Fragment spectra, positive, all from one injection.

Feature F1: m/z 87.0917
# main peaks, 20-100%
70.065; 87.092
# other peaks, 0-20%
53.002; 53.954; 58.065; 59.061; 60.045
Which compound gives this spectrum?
[M+H]+ of C4H10N2; best candidate, uncertain: Piperazine, C1CNCCN1. Observed at 927 s.
Structure candidates for C4H10N2 [M+H]+, most likely first: Piperazine, C1CNCCN1 (0.69) | pyrrolidin-3-amine, NC1CCNC1 (0.04) | none of these (0.27)
Fragment ions: 58.065 = C3H8N+ | 70.065 = C4H8N+ | 87.092 = C4H11N2+ precursor

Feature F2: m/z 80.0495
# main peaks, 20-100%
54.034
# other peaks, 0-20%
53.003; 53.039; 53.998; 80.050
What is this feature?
Ion formula C5H6N+; adduct and structure open. This scan alone may not settle the call. Observed at 927 s.
Fragment ions: 54.034 = C3H4N+ | 80.050 = C5H6N+ precursor

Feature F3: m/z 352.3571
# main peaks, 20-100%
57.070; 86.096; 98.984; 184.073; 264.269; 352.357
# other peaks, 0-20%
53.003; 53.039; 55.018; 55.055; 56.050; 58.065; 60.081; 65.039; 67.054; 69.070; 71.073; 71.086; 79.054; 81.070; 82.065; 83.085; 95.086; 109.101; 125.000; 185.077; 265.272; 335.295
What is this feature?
Fragments with one fitting formula: 109.101 C8H13+, 95.086 C7H11+, 86.096 C5H12N+, 83.085 C6H11+, 82.065 C5H8N+, 81.070 C6H9+, 79.054 C6H7+, 71.086 C5H11+, 69.070 C5H9+, 67.054 C5H7+, 60.081 C3H10N+, 58.065 C3H8N+, 57.070 C4H9+, 56.050 C3H6N+, 55.055 C4H7+, 55.018 C3H3O+. No confident formula. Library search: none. Observed at 927 s.

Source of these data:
Species: Homo sapiens
Instrument: Q Exactive
Clinical group: first episode psychosis
Material: plasma
Project: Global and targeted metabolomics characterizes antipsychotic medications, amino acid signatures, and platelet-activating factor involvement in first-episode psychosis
